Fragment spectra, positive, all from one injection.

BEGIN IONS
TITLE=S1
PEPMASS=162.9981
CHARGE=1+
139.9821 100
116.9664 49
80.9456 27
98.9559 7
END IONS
Likely inorganic or metal-containing ion. Estimated probability 0.80. Elutes at 3 s.

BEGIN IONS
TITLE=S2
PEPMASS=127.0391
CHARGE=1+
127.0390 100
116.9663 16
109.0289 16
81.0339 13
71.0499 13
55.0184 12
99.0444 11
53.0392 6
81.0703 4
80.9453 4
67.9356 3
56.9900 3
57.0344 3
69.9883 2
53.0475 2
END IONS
Composition C6H7O3+; not identified further. Estimated probability 1.00. Elutes at 4 s.
Annotated peaks: 127.0390 precursor | 109.0289 C6H5O2+ (loss of H2O) | 99.0444 C5H7O2+ (loss of CO) | 81.0339 C5H5O+ (loss of CH2O2) | 71.0499 C4H7O+ (loss of C2O2) | 57.0344 C3H5O+ (loss of C3H2O2) | 55.0184 C3H3O+ (loss of C3H4O2) | 53.0392 C4H5+ (loss of C2H2O3)

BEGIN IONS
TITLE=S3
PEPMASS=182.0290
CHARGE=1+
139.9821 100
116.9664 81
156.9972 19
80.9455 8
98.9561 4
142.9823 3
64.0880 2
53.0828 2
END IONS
Likely inorganic or metal-containing ion. Estimated probability 0.80. Elutes at 4 s.

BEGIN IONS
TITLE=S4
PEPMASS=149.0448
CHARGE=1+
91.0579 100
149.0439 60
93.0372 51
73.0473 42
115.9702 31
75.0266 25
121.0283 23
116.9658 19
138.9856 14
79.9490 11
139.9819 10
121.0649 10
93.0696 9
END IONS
Unassigned. Elutes at 8 s.

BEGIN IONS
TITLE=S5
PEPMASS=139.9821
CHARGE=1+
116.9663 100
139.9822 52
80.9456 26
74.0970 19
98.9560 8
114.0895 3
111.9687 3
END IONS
Likely inorganic or metal-containing ion. Estimated probability 0.80. Elutes at 13 s.

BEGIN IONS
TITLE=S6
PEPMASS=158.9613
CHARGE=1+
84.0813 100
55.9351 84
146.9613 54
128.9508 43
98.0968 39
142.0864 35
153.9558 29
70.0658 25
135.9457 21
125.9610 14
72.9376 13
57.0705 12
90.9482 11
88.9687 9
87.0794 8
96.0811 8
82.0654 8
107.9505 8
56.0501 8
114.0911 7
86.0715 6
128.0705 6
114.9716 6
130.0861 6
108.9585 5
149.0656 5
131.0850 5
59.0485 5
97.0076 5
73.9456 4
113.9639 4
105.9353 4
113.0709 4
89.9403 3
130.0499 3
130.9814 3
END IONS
Probably not a sample metabolite as such: iron adduct ion, FeC3H5NO3+. Estimated probability 0.96. Elutes at 14 s.

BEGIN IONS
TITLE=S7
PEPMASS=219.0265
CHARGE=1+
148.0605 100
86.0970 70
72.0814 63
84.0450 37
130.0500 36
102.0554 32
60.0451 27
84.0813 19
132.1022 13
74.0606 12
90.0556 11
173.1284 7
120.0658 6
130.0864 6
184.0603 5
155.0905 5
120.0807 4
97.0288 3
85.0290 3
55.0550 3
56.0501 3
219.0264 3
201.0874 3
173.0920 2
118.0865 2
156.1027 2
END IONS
Fragments with one fitting formula: 130.0500 C5H8NO3+, 102.0554 C4H8NO2+, 90.0556 C3H8NO2+, 84.0450 C4H6NO+, 74.0606 C3H8NO+, 60.0451 C2H6NO+. Elutes at 16 s.

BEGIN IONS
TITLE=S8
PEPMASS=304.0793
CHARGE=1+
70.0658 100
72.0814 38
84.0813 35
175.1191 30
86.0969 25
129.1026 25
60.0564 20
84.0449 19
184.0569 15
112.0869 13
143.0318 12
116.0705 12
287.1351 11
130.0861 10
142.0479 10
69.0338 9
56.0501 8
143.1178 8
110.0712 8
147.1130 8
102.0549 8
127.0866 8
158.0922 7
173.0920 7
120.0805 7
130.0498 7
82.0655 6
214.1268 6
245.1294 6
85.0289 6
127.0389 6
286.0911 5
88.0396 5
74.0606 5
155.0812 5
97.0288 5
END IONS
Fragments with one fitting formula: 173.0920 C7H13N2O3+, 158.0922 C6H12N3O2+, 147.1130 C6H15N2O2+, 143.1178 C7H15N2O+, 130.0861 C6H12NO2+, 130.0498 C5H8NO3+, 129.1026 C6H13N2O+, 127.0866 C6H11N2O+, 127.0389 C6H7O3+, 120.0805 C8H10N+, 116.0705 C5H10NO2+, 112.0869 C5H10N3+, 110.0712 C5H8N3+, 102.0549 C4H8NO2+, 88.0396 C3H6NO2+, 86.0969 C5H12N+, 85.0289 C4H5O2+, 84.0813 C5H10N+, 84.0449 C4H6NO+, 82.0655 C5H8N+, 72.0814 C4H10N+, 70.0658 C4H8N+, 69.0338 C4H5O+, 56.0501 C3H6N+. Elutes at 16 s.

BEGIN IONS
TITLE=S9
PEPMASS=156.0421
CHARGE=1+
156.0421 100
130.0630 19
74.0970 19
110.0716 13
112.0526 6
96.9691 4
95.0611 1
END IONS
Ion formula probably C8H7NNaO+. This ion alone may not settle the call. Elutes at 17 s.

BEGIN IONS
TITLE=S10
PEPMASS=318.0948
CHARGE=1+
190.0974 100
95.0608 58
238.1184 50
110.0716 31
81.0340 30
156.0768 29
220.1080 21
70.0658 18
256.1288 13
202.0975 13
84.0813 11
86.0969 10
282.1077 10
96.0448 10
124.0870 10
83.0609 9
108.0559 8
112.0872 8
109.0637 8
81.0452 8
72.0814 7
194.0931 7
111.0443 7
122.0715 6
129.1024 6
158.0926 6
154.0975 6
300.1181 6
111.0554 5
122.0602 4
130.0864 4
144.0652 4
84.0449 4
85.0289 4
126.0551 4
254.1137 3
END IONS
Ion formula probably C11H21KNO7+. This ion alone may not settle the call. Elutes at 18 s.

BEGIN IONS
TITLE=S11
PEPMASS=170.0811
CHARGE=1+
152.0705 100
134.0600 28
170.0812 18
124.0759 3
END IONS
Likely pyridoxine, Cc1ncc(CO)c(CO)c1O or a close isomer (C8H11NO3, [M+H]+). Class: Pyridines and derivatives. Estimated probability 0.85. Elutes at 18 s.
Annotated peaks: 170.0812 precursor | 152.0705 C8H10NO2+ (loss of H2O) | 134.0600 C8H8NO+ (loss of 2 H2O)
Structure candidates for C8H11NO3 [M+H]+, most likely first: pyridoxine, Cc1ncc(CO)c(CO)c1O: 0.46 | none of these: 0.54

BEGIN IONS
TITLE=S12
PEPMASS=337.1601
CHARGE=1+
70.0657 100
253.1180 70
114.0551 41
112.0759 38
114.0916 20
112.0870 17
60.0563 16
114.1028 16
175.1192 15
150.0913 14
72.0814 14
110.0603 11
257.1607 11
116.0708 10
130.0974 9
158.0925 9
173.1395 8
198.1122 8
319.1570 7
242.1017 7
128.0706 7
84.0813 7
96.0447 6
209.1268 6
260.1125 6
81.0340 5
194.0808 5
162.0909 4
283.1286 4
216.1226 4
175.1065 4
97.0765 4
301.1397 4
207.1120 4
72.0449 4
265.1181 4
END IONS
Ion C13H25N2O8+, likely [M+H]+ of C13H24N2O8; structure open. Estimated probability 0.88. Elutes at 19 s.
Annotated peaks: 283.1286 C13H19N2O5+ (loss of 3 H2O) | 260.1125 C11H18NO6+ (loss of C2H7NO2) | 253.1180 C12H17N2O4+ (loss of CH8O4) | 216.1226 C10H18NO4+ | 198.1122 C10H16NO3+ | 194.0808 C10H12NO3+ | 162.0909 C10H12NO+ | 150.0913 C9H12NO+ | 128.0706 C6H10NO2+ | 116.0708 C5H10NO2+ | 114.0916 C6H12NO+ | 114.0551 C5H8NO2+ | 112.0759 C6H10NO+ | 110.0603 C6H8NO+ | 96.0447 C5H6NO+ | 84.0813 C5H10N+ | 81.0340 C5H5O+ | 72.0814 C4H10N+ | 70.0657 C4H8N+
Structure candidates for C13H24N2O8 [M+H]+, most likely first: CC(=O)NC(CCCNCC(=O)C(O)C(O)C(O)CO)C(=O)O (in silico): 0.17 | none of these: 0.83

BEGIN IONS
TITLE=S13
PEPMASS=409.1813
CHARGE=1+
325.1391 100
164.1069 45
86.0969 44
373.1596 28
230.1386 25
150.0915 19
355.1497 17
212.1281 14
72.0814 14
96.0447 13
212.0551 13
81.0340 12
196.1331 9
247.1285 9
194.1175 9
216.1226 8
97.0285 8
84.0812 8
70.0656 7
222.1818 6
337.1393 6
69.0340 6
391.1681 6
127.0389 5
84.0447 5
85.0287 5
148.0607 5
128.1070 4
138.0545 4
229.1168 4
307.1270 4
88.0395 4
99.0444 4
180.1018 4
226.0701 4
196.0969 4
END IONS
Ion C16H29N2O10+, likely [M+H]+ of C16H28N2O10; structure open. Class: Carboxylic acids and derivatives. Estimated probability 0.89. Elutes at 21 s.
Annotated peaks: 355.1497 C16H23N2O7+ (loss of 3 H2O) | 337.1393 C16H21N2O6+ (loss of H8O4) | 325.1391 C15H21N2O6+ (loss of CH8O4) | 247.1285 C10H19N2O5+ | 230.1386 C11H20NO4+ | 216.1226 C10H18NO4+ | 212.1281 C11H18NO3+ | 212.0551 C9H10NO5+ | 196.1331 C11H18NO2+ | 194.1175 C11H16NO2+ | 164.1069 C10H14NO+ | 150.0915 C9H12NO+ | 148.0607 C5H10NO4+ | 138.0545 C7H8NO2+ | 128.1070 C7H14NO+ | 127.0389 C6H7O3+ | 97.0285 C5H5O2+ | 96.0447 C5H6NO+ | 88.0395 C3H6NO2+ | 86.0969 C5H12N+ | 85.0287 C4H5O2+ | 84.0812 C5H10N+ | 84.0447 C4H6NO+ | 81.0340 C5H5O+ | 72.0814 C4H10N+ | 70.0656 C4H8N+ | 69.0340 C4H5O+
Structure candidates for C16H28N2O10 [M+H]+, most likely first: N-(1-deoxyfructos-1-yl)-isoleucyl-aspartate, CCC(C)C(NCC1(O)OCC(O)C(O)C1O)C(=O)NC(CC(=O)O)C(=O)O: 0.35 | N-(1-deoxyfructos-1-yl)-valyl-glutamate, CC(C)C(NCC1(O)OCC(O)C(O)C1O)C(=O)NC(CCC(=O)O)C(=O)O: 0.05 | CC(C)CC(NCC(=O)C(O)C(O)C(O)CO)C(=O)NC(CC(=O)O)C(=O)O (in silico): 0.04 | none of these: 0.56

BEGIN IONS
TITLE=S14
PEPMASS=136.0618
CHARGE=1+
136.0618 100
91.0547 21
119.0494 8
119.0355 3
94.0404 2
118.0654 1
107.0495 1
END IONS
Composition C5H6N5+; not identified further. Possibly formed in the source. Elutes at 21 s.

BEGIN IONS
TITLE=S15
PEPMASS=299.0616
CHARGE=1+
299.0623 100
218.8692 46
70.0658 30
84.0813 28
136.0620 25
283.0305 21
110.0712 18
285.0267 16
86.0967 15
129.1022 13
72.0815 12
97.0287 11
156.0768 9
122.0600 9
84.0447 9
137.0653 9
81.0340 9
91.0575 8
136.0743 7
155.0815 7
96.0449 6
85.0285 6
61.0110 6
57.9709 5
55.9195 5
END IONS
Fragments with one fitting formula: 156.0768 C6H10N3O2+, 136.0620 C5H6N5+, 110.0712 C5H8N3+, 97.0287 C5H5O2+, 96.0449 C5H6NO+, 86.0967 C5H12N+, 85.0285 C4H5O2+, 84.0813 C5H10N+, 84.0447 C4H6NO+, 81.0340 C5H5O+, 72.0815 C4H10N+, 70.0658 C4H8N+. Elutes at 22 s.

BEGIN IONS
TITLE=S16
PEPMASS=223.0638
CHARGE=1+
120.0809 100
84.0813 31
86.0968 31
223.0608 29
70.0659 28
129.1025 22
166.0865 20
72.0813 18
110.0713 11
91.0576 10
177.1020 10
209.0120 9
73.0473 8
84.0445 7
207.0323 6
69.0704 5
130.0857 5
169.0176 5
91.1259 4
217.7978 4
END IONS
Fragments with one fitting formula: 120.0809 C8H10N+, 110.0713 C5H8N3+, 84.0813 C5H10N+, 84.0445 C4H6NO+, 69.0704 C5H9+. Elutes at 22 s.

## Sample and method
Listed for the study as a whole: Botrytis cinerea, Bacillus subtilis
Acquired on: Q Exactive HF
Study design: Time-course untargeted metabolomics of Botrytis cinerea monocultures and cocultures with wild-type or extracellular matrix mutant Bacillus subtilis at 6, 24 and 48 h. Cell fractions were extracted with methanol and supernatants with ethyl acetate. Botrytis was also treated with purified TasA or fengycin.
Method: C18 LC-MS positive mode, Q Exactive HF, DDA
Dataset: Botrytis-Bacillus - Interaction
